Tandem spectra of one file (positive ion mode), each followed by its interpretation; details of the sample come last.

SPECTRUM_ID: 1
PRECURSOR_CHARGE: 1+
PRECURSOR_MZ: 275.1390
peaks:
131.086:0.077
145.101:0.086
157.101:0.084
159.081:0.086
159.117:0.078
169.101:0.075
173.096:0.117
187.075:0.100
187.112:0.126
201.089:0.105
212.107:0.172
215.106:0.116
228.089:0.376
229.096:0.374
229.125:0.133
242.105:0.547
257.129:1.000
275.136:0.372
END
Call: C15H19N2O3+; most likely C15H18N2O3 as [M+H]+. No structure assigned. Estimated probability 0.87. Retention 4.1 min.
Fragment ions: 131.086 C10H11+; 145.101 C11H13+; 157.101 C12H13+; 159.081 C11H11O+; 159.117 C12H15+; 169.101 C13H13+; 173.096 C12H13O+; 187.112 C13H15O+ loss of C2H4N2O2; 212.107 C14H14NO+ loss of CH5NO2; 228.089 C13H12N2O2+•; 242.105 C14H14N2O2+•; 257.129 C15H17N2O2+ loss of H2O

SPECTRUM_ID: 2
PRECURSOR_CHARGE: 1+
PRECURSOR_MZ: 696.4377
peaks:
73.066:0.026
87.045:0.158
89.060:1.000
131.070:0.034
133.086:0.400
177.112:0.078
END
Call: Likely HO-PEG15-OH, OCCOCCOCCOCCOCCOCCOCCOCCOCCOCCOCCOCCOCCOCCOCCO (C30H62O16, [M+NH4]+). Class: Organooxygen compounds. Estimated probability 0.89. Retention 4.2 min.
Fragment ions: 87.045 C4H7O2+; 89.060 C4H9O2+; 133.086 C6H13O3+; 177.112 C8H17O4+
Possible structures for C30H62O16 [M+NH4]+ (probability): HO-PEG15-OH, OCCOCCOCCOCCOCCOCCOCCOCCOCCOCCOCCOCCOCCOCCOCCO 89%; not listed 11%

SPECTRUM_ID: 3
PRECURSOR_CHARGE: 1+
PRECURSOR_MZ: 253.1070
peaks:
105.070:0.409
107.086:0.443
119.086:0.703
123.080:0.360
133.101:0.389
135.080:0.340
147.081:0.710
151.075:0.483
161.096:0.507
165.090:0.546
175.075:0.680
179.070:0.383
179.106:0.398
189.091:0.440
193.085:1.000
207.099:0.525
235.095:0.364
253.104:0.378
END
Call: The ion is C13H17O5+. Estimated probability 1.00. Retention 4.4 min.
Fragment ions: 105.070 C8H9+; 107.086 C8H11+; 119.086 C9H11+; 123.080 C8H11O+; 133.101 C10H13+; 135.080 C9H11O+; 147.081 C10H11O+; 151.075 C9H11O2+; 161.096 C11H13O+ loss of C2H4O4; 165.090 C10H13O2+ loss of C3H4O3; 175.075 C11H11O2+ loss of C2H6O3; 179.070 C10H11O3+ loss of C3H6O2; 189.091 C12H13O2+ loss of CH2O2 + H2O

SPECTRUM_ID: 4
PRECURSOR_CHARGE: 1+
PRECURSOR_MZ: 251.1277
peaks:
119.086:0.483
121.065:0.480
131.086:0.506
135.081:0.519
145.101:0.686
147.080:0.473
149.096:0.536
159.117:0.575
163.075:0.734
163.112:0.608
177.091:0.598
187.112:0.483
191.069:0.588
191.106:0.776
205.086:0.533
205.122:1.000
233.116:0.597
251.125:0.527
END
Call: Losses from the precursor: CH2O2 to 205.122, C2H6O to 205.086, CH2O2 + H2O to 187.112, C5H8O4 to 119.086. Fragments with one fitting formula: 163.112 C11H15O+, 159.117 C12H15+, 149.096 C10H13O+, 147.080 C10H11O+, 145.101 C11H13+, 135.081 C9H11O+, 131.086 C10H11+, 121.065 C8H9O+, 119.086 C9H11+. No confident formula. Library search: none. Retention 4.4 min.

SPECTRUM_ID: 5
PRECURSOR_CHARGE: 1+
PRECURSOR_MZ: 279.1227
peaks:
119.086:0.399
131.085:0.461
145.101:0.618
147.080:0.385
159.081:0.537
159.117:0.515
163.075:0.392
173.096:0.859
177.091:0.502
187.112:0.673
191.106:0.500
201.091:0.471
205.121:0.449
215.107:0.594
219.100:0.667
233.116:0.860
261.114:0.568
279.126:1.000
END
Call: Losses from the precursor: CH2O2 + H2O to 215.107, C5H8O4 to 147.080. Fragments with one fitting formula: 159.117 C12H15+, 159.081 C11H11O+, 147.080 C10H11O+, 131.085 C10H11+, 119.086 C9H11+. No confident formula. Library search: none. Retention 4.2 min.

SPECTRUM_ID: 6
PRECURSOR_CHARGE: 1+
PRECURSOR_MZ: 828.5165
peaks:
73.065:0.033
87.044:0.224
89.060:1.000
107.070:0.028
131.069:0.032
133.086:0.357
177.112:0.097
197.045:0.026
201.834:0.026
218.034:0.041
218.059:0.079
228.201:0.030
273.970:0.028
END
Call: [M+NH4]+ of C36H74O19; best candidate, uncertain: OCCOCCOCCOCCOCCOCCOCCOCCOCCOCCOCCOCCOCCOCCOCCOCCOCCOCCO. Estimated probability 0.69. Retention 4.6 min.
Fragment ions: 87.044 C4H7O2+; 89.060 C4H9O2+; 133.086 C6H13O3+; 177.112 C8H17O4+
Possible structures for C36H74O19 [M+NH4]+ (probability): OCCOCCOCCOCCOCCOCCOCCOCCOCCOCCOCCOCCOCCOCCOCCOCCOCCOCCO 69%; not listed 31%

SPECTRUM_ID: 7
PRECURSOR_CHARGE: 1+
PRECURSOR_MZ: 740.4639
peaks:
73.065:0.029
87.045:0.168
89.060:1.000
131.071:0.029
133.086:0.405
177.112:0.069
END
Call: Likely HO-PEG16-OH, OCCOCCOCCOCCOCCOCCOCCOCCOCCOCCOCCOCCOCCOCCOCCOCCO (C32H66O17, [M+NH4]+). Estimated probability 0.84. Retention 4.3 min.
Fragment ions: 87.045 C4H7O2+; 89.060 C4H9O2+; 133.086 C6H13O3+; 177.112 C8H17O4+
Possible structures for C32H66O17 [M+NH4]+ (probability): HO-PEG16-OH, OCCOCCOCCOCCOCCOCCOCCOCCOCCOCCOCCOCCOCCOCCOCCOCCO 84%; not listed 16%

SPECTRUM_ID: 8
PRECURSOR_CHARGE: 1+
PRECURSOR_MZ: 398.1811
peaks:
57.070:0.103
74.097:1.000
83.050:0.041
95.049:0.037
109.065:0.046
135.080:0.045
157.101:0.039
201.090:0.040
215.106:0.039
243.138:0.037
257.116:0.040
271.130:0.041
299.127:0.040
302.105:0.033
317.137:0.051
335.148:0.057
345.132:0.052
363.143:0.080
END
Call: Ion formula probably C19H28NO8+. Estimated probability 0.68. Retention 4.2 min.
Fragment ions: 57.070 C4H9+; 74.097 C4H12N+; 83.050 C5H7O+; 109.065 C7H9O+; 135.080 C9H11O+

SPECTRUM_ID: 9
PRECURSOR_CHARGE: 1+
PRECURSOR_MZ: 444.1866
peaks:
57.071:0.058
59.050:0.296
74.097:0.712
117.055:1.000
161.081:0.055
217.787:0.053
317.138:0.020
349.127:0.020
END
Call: Fragments with one fitting formula: 161.081 C7H13O4+, 117.055 C5H9O3+, 74.097 C4H12N+. No confident formula. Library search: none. Retention 4.5 min.

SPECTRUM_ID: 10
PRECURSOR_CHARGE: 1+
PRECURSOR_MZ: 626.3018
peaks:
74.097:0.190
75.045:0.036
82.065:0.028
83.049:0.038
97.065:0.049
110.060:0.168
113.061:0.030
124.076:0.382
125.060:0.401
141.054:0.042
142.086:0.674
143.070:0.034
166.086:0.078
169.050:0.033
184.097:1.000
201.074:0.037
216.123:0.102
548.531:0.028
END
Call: Fragments with one fitting formula: 142.086 C7H12NO2+, 125.060 C7H9O2+, 124.076 C7H10NO+, 110.060 C6H8NO+, 74.097 C4H12N+. No confident formula. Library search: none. Retention 4.4 min.

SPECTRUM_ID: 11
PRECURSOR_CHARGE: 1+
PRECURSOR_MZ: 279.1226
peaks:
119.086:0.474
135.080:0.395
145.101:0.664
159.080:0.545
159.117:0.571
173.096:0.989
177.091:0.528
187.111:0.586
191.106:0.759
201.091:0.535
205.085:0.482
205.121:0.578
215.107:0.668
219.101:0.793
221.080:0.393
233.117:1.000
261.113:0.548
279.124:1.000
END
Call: The ion is C15H19O5+. Estimated probability 1.00. Retention 4.6 min.
Fragment ions: 119.086 C9H11+; 135.080 C9H11O+; 145.101 C11H13+; 159.080 C11H11O+; 159.117 C12H15+; 173.096 C12H13O+; 177.091 C11H13O2+; 187.111 C13H15O+ loss of C2H4O4; 191.106 C12H15O2+ loss of C3H4O3; 201.091 C13H13O2+ loss of C2H6O3; 215.107 C14H15O2+ loss of CH2O2 + H2O; 261.113 C15H17O4+ loss of H2O; 279.124 C15H19O5+ (precursor)

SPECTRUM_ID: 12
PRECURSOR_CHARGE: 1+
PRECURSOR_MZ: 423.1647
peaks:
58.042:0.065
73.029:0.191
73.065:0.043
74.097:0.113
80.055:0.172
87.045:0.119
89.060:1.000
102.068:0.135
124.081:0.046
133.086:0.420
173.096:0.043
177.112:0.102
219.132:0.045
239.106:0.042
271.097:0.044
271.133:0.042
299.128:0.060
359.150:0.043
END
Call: Ion formula probably C21H27O9+. Estimated probability 0.65. Retention 4.5 min.
Fragment ions: 73.029 C3H5O2+; 73.065 C4H9O+; 87.045 C4H7O2+; 89.060 C4H9O2+; 133.086 C6H13O3+; 173.096 C12H13O+; 177.112 C8H17O4+; 271.097 C16H15O4+; 271.133 C17H19O3+; 299.128 C18H19O4+; 359.150 C20H23O6+ loss of CH2O2 + H2O

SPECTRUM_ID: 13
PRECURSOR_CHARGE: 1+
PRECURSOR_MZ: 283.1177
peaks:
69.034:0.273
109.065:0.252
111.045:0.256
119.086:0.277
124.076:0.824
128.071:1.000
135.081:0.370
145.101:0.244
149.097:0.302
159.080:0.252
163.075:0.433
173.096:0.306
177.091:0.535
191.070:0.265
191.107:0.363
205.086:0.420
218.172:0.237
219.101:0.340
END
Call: C14H19O6+; most likely C14H18O6 as [M+H]+. No structure assigned. Estimated probability 0.94. Retention 4.1 min.
Fragment ions: 69.034 C4H5O+; 109.065 C7H9O+; 111.045 C6H7O2+; 119.086 C9H11+; 135.081 C9H11O+; 145.101 C11H13+; 149.097 C10H13O+; 159.080 C11H11O+; 163.075 C10H11O2+; 173.096 C12H13O+; 177.091 C11H13O2+; 191.070 C11H11O3+ loss of C3H8O3; 191.107 C12H15O2+ loss of C2H4O4; 205.086 C12H13O3+ loss of C2H6O3
Possible structures for C14H18O6 [M+H]+ (probability): CC1CCC2C(=O)C(=O)OC3OC4(C)CCC1C32OO4 37%; CC1C(=O)OC2OC3(C)CCC4CC(=O)CC1C42OO3 5%; not listed 58%

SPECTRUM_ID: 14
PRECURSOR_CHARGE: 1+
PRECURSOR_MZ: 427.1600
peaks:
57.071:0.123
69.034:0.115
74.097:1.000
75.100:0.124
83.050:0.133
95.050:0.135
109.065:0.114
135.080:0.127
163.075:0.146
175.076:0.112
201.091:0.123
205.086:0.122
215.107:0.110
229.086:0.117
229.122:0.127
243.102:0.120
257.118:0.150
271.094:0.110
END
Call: Ion formula probably C20H27O10+. Estimated probability 0.77. Retention 4.2 min.
Fragment ions: 57.071 C4H9+; 69.034 C4H5O+; 83.050 C5H7O+; 95.050 C6H7O+; 109.065 C7H9O+; 135.080 C9H11O+; 163.075 C10H11O2+; 175.076 C11H11O2+; 201.091 C13H13O2+; 205.086 C12H13O3+; 215.107 C14H15O2+; 229.086 C14H13O3+; 229.122 C15H17O2+; 243.102 C15H15O3+; 257.118 C16H17O3+

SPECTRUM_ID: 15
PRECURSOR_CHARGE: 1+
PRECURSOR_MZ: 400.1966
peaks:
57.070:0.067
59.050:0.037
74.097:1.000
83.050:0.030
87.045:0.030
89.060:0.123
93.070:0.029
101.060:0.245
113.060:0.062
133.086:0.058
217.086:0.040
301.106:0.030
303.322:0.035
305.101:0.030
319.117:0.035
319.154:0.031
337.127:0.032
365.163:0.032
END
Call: Ion formula probably C19H30NO8+. Estimated probability 0.70. Retention 4.2 min.
Fragment ions: 57.070 C4H9+; 74.097 C4H12N+; 89.060 C4H9O2+; 101.060 C5H9O2+; 113.060 C6H9O2+; 133.086 C6H13O3+

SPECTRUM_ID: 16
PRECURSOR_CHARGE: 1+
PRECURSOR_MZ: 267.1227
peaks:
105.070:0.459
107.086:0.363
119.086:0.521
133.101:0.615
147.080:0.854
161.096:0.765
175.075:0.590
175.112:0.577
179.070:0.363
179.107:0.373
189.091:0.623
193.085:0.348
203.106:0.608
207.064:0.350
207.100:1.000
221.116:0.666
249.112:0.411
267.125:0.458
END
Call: C14H19O5+; most likely C14H18O5 as [M+H]+. No structure assigned. Estimated probability 0.84. Retention 4.4 min.
Fragment ions: 105.070 C8H9+; 107.086 C8H11+; 119.086 C9H11+; 133.101 C10H13+; 147.080 C10H11O+; 161.096 C11H13O+; 175.075 C11H11O2+ loss of C3H8O3; 175.112 C12H15O+ loss of C2H4O4; 179.070 C10H11O3+ loss of C4H8O2; 179.107 C11H15O2+ loss of C3H4O3; 189.091 C12H13O2+ loss of C2H6O3; 193.085 C11H13O3+ loss of C3H6O2; 203.106 C13H15O2+ loss of CH2O2 + H2O; 249.112 C14H17O4+ loss of H2O; 267.125 C14H19O5+ (precursor)

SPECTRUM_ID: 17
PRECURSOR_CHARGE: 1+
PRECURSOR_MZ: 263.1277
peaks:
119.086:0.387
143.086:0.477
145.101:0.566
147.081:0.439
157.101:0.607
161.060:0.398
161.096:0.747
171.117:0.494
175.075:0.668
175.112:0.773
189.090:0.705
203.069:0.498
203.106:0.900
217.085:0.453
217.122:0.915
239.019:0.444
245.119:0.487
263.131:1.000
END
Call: Losses from the precursor: CH2O2 to 217.122. Fragments with one fitting formula: 171.117 C13H15+, 161.096 C11H13O+, 157.101 C12H13+, 145.101 C11H13+, 143.086 C11H11+, 119.086 C9H11+. No confident formula. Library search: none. Retention 4.4 min.

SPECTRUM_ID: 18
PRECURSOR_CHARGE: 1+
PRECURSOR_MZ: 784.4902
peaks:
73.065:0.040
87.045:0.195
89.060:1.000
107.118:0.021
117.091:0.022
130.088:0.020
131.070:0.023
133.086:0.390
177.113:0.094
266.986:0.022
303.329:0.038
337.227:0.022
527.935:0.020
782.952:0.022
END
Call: Likely HO-PEG17-OH, OCCOCCOCCOCCOCCOCCOCCOCCOCCOCCOCCOCCOCCOCCOCCOCCOCCO (C34H70O18, [M+NH4]+). Estimated probability 0.87. Retention 4.5 min.
Fragment ions: 87.045 C4H7O2+; 89.060 C4H9O2+; 133.086 C6H13O3+; 177.113 C8H17O4+
Possible structures for C34H70O18 [M+NH4]+ (probability): HO-PEG17-OH, OCCOCCOCCOCCOCCOCCOCCOCCOCCOCCOCCOCCOCCOCCOCCOCCOCCO 87%; not listed 13%

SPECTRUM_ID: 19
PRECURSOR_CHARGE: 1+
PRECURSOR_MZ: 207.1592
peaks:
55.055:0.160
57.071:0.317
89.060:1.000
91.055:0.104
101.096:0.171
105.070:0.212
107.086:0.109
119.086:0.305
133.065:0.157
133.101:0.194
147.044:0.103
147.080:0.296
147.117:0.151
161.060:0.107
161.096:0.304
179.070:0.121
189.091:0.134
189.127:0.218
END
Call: [M+H]+ of C10H22O4; probably Triethylene glycol monobutyl ether, CCCCOCCOCCOCCO or a near isomer. Estimated probability 0.74. Retention 4.4 min.
Fragment ions: 55.055 C4H7+; 57.071 C4H9+; 89.060 C4H9O2+; 91.055 C7H7+; 101.096 C6H13O+; 105.070 C8H9+; 107.086 C8H11+; 119.086 C9H11+ loss of CH12O4
Possible structures for C10H22O4 [M+H]+ (probability): Triethylene glycol monobutyl ether, CCCCOCCOCCOCCO 49%; not listed 51%

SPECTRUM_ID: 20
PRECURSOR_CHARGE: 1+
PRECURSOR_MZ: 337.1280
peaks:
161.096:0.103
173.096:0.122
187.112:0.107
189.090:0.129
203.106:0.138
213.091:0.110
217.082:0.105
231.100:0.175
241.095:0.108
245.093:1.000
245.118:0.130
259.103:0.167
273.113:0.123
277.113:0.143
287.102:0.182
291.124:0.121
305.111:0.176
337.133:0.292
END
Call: The ion is C17H21O7+. This scan alone may not settle the call. Much of the strong signal is not assigned to this ion. Retention 4.3 min.

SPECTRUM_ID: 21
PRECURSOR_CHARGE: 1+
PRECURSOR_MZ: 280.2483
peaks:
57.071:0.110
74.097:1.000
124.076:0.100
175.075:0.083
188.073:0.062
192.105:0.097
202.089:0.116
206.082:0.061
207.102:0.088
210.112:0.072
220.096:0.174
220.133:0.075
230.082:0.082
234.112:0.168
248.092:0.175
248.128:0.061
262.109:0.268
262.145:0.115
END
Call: Fragments with one fitting formula: 74.097 C4H12N+. No confident formula. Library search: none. Retention 4.4 min.

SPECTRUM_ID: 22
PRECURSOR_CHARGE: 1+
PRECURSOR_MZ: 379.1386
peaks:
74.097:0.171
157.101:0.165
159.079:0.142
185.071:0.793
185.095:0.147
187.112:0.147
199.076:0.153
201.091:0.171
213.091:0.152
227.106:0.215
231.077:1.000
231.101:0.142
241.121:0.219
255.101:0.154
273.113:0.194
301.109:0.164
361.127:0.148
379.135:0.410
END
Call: C19H23O8+; most likely C19H22O8 as [M+H]+. No structure assigned. Estimated probability 0.82. Retention 4.4 min.
Fragment ions: 157.101 C12H13+; 187.112 C13H15O+; 199.076 C13H11O2+; 201.091 C13H13O2+; 213.091 C14H13O2+; 227.106 C15H15O2+; 231.101 C14H15O3+; 255.101 C16H15O3+; 273.113 C16H17O4+

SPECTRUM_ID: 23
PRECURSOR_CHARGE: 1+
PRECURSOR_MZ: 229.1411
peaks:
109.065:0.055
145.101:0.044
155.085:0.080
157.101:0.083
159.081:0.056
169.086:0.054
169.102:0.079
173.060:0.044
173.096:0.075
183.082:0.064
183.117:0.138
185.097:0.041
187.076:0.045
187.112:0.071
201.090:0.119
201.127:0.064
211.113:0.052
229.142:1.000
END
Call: The ion is C10H22NaO4+. This ion alone may not settle the call. Retention 4.4 min.

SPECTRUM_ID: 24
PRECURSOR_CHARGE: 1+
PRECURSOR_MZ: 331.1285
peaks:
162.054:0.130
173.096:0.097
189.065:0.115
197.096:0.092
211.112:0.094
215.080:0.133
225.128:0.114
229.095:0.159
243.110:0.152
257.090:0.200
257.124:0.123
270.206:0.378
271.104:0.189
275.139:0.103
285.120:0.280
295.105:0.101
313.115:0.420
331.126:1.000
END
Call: No confident formula. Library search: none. Retention 4.5 min.

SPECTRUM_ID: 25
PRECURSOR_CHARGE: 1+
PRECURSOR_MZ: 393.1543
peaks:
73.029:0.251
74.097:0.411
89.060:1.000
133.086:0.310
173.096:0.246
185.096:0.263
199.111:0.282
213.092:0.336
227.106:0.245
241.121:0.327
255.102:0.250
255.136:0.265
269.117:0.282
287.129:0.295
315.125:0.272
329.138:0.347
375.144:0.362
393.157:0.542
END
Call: C20H25O8+; most likely C20H24O8 as [M+H]+. No structure assigned. Estimated probability 0.88. Retention 4.5 min.
Fragment ions: 73.029 C3H5O2+; 89.060 C4H9O2+; 133.086 C6H13O3+; 173.096 C12H13O+; 185.096 C13H13O+; 213.092 C14H13O2+; 227.106 C15H15O2+; 255.102 C16H15O3+; 287.129 C17H19O4+; 329.138 C19H21O5+ loss of CH2O2 + H2O; 375.144 C20H23O7+ loss of H2O; 393.157 C20H25O8+ (precursor)

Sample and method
Source given for the study: environmental samples
Acquired on: Q Exactive HF
Preparation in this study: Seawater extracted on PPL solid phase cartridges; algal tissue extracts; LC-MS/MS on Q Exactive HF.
Sample metadata: setting: kelp forest site 2; extract: PPL solid phase extraction; water position: Benthos; material: seawater dissolved organic matter
Study: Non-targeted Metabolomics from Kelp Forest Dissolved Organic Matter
